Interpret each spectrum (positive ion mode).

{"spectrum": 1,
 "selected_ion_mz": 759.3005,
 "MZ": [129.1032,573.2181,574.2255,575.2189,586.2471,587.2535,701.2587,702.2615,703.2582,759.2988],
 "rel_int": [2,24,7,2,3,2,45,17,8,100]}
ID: Ion formula probably C37H48N6NaO6S2+. Class: Carboxylic acids and derivatives. Estimated probability 0.62. tR 5.3 min.
Peaks:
  m/z 759.2988 C37H48N6NaO6S2+ precursor
  m/z 129.1032 C6H13N2O+

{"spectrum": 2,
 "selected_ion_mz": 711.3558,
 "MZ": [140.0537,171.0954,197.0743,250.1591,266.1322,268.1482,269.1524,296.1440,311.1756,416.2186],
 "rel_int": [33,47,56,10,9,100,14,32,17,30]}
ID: Ion C36H51N6O7S+, likely [M+H]+ of C36H50N6O7S; structure open. Class: Carboxylic acids and derivatives. Estimated probability 0.82. tR 5.4 min.
Peaks:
  m/z 197.0743 C9H13N2OS+
  m/z 171.0954 C8H15N2S+

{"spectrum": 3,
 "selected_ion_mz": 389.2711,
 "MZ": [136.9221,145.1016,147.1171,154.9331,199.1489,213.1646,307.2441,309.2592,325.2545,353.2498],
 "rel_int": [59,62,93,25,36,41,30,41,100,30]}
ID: Ion formula probably C24H37O4+. A better scan would help confirm this. Estimated probability 0.84. tR 5.7 min.
Peaks:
  m/z 353.2498 C24H33O2+ (loss of 2 H2O)
  m/z 325.2545 C23H33O+ (loss of CH2O2 + H2O)
  m/z 309.2592 C23H33+ (loss of CH4O4)
  m/z 307.2441 C23H31+ (loss of CH6O4)
  m/z 213.1646 C16H21+
  m/z 199.1489 C15H19+
  m/z 147.1171 C11H15+
  m/z 145.1016 C11H13+

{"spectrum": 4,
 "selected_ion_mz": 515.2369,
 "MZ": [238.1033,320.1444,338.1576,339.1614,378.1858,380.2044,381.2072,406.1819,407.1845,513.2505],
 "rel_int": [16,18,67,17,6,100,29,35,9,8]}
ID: Ion C31H32FN2O4+, likely [M+H]+ of C31H31FN2O4; structure open. Estimated probability 0.84. tR 5.7 min.
Peaks:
  m/z 380.2044 C24H27FNO2+
  m/z 338.1576 C21H21FNO2+
  m/z 238.1033 C16H13FN+
Structure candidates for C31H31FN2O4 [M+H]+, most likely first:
  CC(C)c1c(C(=O)Nc2ccc(O)cc2)c(-c2ccccc2)c(-c2ccc(F)cc2)n1CCCCC(=O)O (in silico): 16%
  not listed: 84%

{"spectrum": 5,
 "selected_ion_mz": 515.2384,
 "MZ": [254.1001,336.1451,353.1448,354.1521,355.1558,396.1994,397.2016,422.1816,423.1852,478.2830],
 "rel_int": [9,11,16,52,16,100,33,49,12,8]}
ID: Ion C31H32FN2O4+, likely [M+H]+ of C31H31FN2O4; structure open. A better scan would help confirm this. Estimated probability 0.79. tR 5.8 min.
Peaks:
  m/z 353.1448 C24H18FN2+
Structure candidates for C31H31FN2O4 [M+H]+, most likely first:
  CC(C)c1c(C(=O)Nc2ccc(O)cc2)c(-c2ccccc2)c(-c2ccc(F)cc2)n1CCCCC(=O)O (in silico): 12%
  not listed: 88%

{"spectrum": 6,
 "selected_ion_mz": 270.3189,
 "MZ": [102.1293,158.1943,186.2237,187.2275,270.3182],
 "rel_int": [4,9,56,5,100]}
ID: Composition C18H40N+; not identified further. A better scan would help confirm this. tR 5.8 min.

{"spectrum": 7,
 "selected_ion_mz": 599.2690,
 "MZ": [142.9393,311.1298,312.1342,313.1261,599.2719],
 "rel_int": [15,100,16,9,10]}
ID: Ion formula probably C34H37N4O6+. What was isolated is the M+2 isotope of that ion. Estimated probability 0.57. tR 5.9 min.

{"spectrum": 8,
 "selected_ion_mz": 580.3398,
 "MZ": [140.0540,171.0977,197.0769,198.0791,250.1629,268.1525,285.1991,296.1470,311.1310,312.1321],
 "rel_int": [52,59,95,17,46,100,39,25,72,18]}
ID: [M+H]+ of C32H45N5O3S; a weak lead is CC(C)c1nc(CN(C)C(=O)NC(C(=O)NC(Cc2ccccc2)CC(O)C(N)Cc2ccccc2)C(C)C)cs1 or something close to it. Class: Carboxylic acids and derivatives. Estimated probability 0.52. tR 6.0 min.
Peaks:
  m/z 296.1470 C19H22NS+
  m/z 285.1991 C15H29N2OS+
  m/z 250.1629 C15H24NS+
  m/z 140.0540 C7H10NS+
Structure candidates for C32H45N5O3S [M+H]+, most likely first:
  CC(C)c1nc(CN(C)C(=O)NC(C(=O)NC(Cc2ccccc2)CC(O)C(N)Cc2ccccc2)C(C)C)cs1: 45%
  not listed: 55%

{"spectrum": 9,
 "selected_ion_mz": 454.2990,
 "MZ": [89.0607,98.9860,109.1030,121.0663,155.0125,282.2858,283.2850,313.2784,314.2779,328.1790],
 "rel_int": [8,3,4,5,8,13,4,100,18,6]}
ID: Mass differences fit C2H8NO4P to 313.2784. By mass alone: 89.0607 C4H9O2+. tR 6.4 min.

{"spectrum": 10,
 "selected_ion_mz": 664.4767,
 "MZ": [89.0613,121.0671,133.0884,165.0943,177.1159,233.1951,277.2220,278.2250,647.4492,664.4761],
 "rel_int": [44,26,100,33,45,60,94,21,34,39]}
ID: Mass differences fit NH3 to 647.4492. Tentative formulas, best first: C35H70NO8S+ (93% of fragment height). tR 6.7 min.

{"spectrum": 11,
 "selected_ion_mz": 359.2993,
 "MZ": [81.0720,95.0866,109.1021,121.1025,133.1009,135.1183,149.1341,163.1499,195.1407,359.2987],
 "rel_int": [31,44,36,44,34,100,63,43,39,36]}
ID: [M+H-H2O]+ of C24H40O3; best candidate, uncertain: Lithocholic acid, CC(CCC(=O)O)C1CCC2C3CCC4CC(O)CCC4(C)C3CCC12C. Class: Steroids and steroid derivatives. Estimated probability 0.60. tR 6.8 min.
Peaks:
  m/z 135.1183 C10H15+
  m/z 133.1009 C10H13+
  m/z 121.1025 C9H13+
  m/z 109.1021 C8H13+
  m/z 95.0866 C7H11+
Structure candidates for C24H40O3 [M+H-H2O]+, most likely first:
  Lithocholic acid, CC(CCC(=O)O)C1CCC2C3CCC4CC(O)CCC4(C)C3CCC12C: 60%
  CC(CCC(=O)O)C1CCC2C3CCC4CCCC(O)C4(C)C3CCC12C: 4%
  7alpha-Hydroxy-5beta-cholan-24-oic Acid, CC(CCC(=O)O)C1CCC2C3C(O)CC4CCCCC4(C)C3CCC12C: 3%
  not listed: 33%

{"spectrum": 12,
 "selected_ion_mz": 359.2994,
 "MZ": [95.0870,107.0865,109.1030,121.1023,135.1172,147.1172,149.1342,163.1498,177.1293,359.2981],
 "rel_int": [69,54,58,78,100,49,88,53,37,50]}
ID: [M+H-H2O]+ of C24H40O3; best candidate, uncertain: Lithocholic acid, CC(CCC(=O)O)C1CCC2C3CCC4CC(O)CCC4(C)C3CCC12C. Class: Steroids and steroid derivatives. Estimated probability 0.59. tR 6.8 min.
Peaks:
  m/z 359.2981 C24H39O2+ precursor
  m/z 147.1172 C11H15+
  m/z 135.1172 C10H15+
  m/z 121.1023 C9H13+
  m/z 107.0865 C8H11+
  m/z 95.0870 C7H11+
Structure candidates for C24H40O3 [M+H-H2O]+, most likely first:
  Lithocholic acid, CC(CCC(=O)O)C1CCC2C3CCC4CC(O)CCC4(C)C3CCC12C: 59%
  CC(CCC(=O)O)C1CCC2C3CCC4CCCC(O)C4(C)C3CCC12C: 4%
  7alpha-Hydroxy-5beta-cholan-24-oic Acid, CC(CCC(=O)O)C1CCC2C3C(O)CC4CCCCC4(C)C3CCC12C: 3%
  not listed: 34%

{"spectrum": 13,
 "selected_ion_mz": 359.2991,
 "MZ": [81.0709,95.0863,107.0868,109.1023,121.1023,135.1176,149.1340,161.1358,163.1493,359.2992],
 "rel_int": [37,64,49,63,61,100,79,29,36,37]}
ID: [M+H-H2O]+ of C24H40O3; best candidate, uncertain: Lithocholic acid, CC(CCC(=O)O)C1CCC2C3CCC4CC(O)CCC4(C)C3CCC12C. Class: Steroids and steroid derivatives. Estimated probability 0.60. tR 6.9 min.
Peaks:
  m/z 163.1493 C12H19+
  m/z 135.1176 C10H15+
  m/z 121.1023 C9H13+
  m/z 109.1023 C8H13+
  m/z 107.0868 C8H11+
  m/z 95.0863 C7H11+
  m/z 81.0709 C6H9+
Structure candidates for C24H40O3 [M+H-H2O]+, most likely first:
  Lithocholic acid, CC(CCC(=O)O)C1CCC2C3CCC4CC(O)CCC4(C)C3CCC12C: 60%
  CC(CCC(=O)O)C1CCC2C3CCC4CCCC(O)C4(C)C3CCC12C: 4%
  7alpha-Hydroxy-5beta-cholan-24-oic Acid, CC(CCC(=O)O)C1CCC2C3C(O)CC4CCCCC4(C)C3CCC12C: 3%
  not listed: 33%

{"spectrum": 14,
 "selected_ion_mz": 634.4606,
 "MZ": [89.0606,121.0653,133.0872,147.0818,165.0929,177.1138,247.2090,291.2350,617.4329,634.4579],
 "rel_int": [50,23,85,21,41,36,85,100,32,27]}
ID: Ion formula probably C33H64NO10+. A better scan would help confirm this. tR 6.9 min.

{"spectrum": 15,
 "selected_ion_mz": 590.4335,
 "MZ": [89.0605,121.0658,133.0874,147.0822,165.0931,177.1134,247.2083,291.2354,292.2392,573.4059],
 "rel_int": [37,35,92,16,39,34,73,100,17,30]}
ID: Ion formula probably C31H60NO9+. A better scan would help confirm this. Much of the strong signal is not assigned to this ion. tR 7.0 min.

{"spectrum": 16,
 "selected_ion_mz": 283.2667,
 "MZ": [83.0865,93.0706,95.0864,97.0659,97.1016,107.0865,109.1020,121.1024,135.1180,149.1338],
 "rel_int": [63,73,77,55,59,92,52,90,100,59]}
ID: Ion C18H35O2+, likely [M+H]+ of C18H34O2; structure open. Class: Fatty Acyls. Estimated probability 0.86. tR 7.0 min.
Peaks:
  m/z 149.1338 C11H17+
  m/z 135.1180 C10H15+
  m/z 121.1024 C9H13+
  m/z 109.1020 C8H13+
  m/z 107.0865 C8H11+
  m/z 97.1016 C7H13+
  m/z 97.0659 C6H9O+
  m/z 95.0864 C7H11+
  m/z 93.0706 C7H9+
  m/z 83.0865 C6H11+

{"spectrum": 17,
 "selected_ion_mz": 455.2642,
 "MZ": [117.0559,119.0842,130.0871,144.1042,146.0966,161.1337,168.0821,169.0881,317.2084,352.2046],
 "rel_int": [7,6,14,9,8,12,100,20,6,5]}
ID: By mass alone: 146.0966 C10H12N+. tR 7.2 min.

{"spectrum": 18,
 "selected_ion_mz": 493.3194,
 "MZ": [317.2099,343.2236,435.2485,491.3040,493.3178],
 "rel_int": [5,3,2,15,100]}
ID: Ion formula probably C26H46NaO7+. Another ion of the same compound would help confirm this. tR 7.2 min.

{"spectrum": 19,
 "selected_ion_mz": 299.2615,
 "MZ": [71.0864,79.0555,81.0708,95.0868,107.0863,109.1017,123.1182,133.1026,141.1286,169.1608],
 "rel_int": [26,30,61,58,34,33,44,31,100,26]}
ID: [M+H]+ of C18H34O3; best candidate, uncertain: 10-Oxooctadecanoic acid, CCCCCCCCC(=O)CCCCCCCCC(=O)O. Class: Fatty Acyls. Estimated probability 0.65. tR 7.2 min.
Peaks:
  m/z 141.1286 C9H17O+
  m/z 133.1026 C10H13+
  m/z 123.1182 C9H15+
  m/z 109.1017 C8H13+
  m/z 107.0863 C8H11+
  m/z 95.0868 C7H11+
  m/z 81.0708 C6H9+
  m/z 79.0555 C6H7+
  m/z 71.0864 C5H11+
Structure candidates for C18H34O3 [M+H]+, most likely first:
  10-Oxooctadecanoic acid, CCCCCCCCC(=O)CCCCCCCCC(=O)O: 65%
  not listed: 35%

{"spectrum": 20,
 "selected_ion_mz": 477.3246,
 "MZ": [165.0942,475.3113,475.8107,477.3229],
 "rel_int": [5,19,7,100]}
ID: Ion formula probably C26H46NaO6+. Another ion of the same compound would help confirm this. tR 7.3 min.

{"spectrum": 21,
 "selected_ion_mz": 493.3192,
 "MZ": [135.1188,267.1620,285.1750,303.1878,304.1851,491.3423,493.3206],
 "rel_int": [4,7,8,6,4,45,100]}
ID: Ion formula probably C29H46KN2O2+. Another ion of the same compound would help confirm this. tR 7.5 min.

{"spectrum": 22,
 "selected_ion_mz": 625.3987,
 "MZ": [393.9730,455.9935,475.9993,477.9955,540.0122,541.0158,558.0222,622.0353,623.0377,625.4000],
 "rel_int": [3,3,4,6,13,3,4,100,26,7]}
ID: Ion formula probably C32H58NaO10+. Another ion of the same compound would help confirm this. Much of the strong signal is not assigned to this ion. tR 8.1 min.

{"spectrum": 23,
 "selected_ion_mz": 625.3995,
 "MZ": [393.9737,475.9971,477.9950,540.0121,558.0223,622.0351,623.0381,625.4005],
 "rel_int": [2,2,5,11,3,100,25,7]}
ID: Ion formula probably C32H58NaO10+. Another ion of the same compound would help confirm this. Much of the strong signal is not assigned to this ion. tR 8.4 min.

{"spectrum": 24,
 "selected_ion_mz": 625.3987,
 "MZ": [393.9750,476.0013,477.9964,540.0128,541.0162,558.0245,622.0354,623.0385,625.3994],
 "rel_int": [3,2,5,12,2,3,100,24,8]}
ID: Ion formula probably C32H58NaO10+. Another ion of the same compound would help confirm this. Much of the strong signal is not assigned to this ion. tR 8.4 min.

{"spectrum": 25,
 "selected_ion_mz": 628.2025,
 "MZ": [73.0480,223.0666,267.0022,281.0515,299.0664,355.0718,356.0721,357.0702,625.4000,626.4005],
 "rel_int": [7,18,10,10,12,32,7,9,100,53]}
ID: Likely siloxane background ion. A better scan would help confirm this. Estimated probability 0.84. tR 8.9 min.

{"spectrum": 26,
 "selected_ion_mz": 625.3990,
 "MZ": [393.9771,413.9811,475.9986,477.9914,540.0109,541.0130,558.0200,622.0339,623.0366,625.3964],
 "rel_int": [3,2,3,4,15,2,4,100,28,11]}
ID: Ion formula probably C32H58NaO10+. Another ion of the same compound would help confirm this. Much of the strong signal is not assigned to this ion. tR 8.9 min.

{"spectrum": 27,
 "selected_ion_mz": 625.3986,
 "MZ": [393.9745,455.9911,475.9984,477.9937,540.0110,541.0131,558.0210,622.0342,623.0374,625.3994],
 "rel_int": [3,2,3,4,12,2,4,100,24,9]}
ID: Ion formula probably C32H58NaO10+. Another ion of the same compound would help confirm this. Much of the strong signal is not assigned to this ion. tR 9.0 min.

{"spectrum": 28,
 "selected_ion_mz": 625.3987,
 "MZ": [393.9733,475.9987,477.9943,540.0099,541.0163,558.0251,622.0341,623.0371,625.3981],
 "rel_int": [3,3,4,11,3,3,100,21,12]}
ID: Ion formula probably C32H58NaO10+. Another ion of the same compound would help confirm this. Much of the strong signal is not assigned to this ion. tR 9.1 min.

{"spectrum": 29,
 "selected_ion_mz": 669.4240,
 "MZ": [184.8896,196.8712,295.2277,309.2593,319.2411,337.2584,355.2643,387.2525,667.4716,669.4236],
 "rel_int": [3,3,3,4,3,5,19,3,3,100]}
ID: Ion C34H62NaO11+, likely [M+Na]+ of C34H62O11; structure open. Another ion of the same compound would help confirm this. Estimated probability 0.75. tR 9.1 min.
Peaks:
  m/z 669.4236 C34H62NaO11+ precursor
  m/z 387.2525 C22H36NaO4+
  m/z 355.2643 C24H35O2+
  m/z 337.2584 C17H37O6+
  m/z 309.2593 C23H33+
  m/z 295.2277 C18H31O3+

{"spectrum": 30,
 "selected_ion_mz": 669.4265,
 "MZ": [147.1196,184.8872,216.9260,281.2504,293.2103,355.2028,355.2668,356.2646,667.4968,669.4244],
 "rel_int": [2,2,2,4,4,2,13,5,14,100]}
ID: Ion formula probably C34H62NaO11+. Another ion of the same compound would help confirm this. tR 9.2 min.

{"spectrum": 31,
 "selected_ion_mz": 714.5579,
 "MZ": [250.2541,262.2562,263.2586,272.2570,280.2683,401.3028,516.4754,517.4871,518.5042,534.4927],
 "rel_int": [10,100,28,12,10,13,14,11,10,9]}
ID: Composition C40H76NO9+; not identified further. tR 9.2 min.

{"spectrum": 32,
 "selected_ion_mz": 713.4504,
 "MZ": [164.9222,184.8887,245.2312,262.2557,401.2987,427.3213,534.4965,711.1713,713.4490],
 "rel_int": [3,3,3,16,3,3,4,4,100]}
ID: Ion formula probably C36H66NaO12+. Another ion of the same compound would help confirm this. tR 9.3 min.

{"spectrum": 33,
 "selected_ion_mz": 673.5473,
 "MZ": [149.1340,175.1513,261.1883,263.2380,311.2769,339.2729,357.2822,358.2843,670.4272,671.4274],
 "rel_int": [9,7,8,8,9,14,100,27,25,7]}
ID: Composition C42H73O6+; not identified further. A better scan would help confirm this. tR 9.3 min.

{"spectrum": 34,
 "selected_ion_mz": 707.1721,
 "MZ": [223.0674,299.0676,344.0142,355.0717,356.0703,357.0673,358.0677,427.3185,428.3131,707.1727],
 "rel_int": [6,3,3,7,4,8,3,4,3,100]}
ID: Likely siloxane background ion. A better scan would help confirm this. Estimated probability 0.93. tR 9.3 min.

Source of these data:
Organism or sample type: Homo sapiens
Instrument: maXis
Preparation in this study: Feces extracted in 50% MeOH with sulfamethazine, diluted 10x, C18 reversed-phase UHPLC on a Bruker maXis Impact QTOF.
Study design: Fecal samples from people with HIV who use opioids and methamphetamine were profiled by untargeted metabolomics. Each sample was run with and without a buffer, alongside blanks and standard mixes. The design mainly compares the two preparations.
Clinical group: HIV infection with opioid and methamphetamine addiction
Method: C18 RP-UHPLC, Bruker maXis Impact
Material: feces
Treatment: with buffer
Extract: 50% methanol
Project: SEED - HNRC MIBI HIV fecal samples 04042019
Keywords: CMI, SEED, HIV, fecal, Human
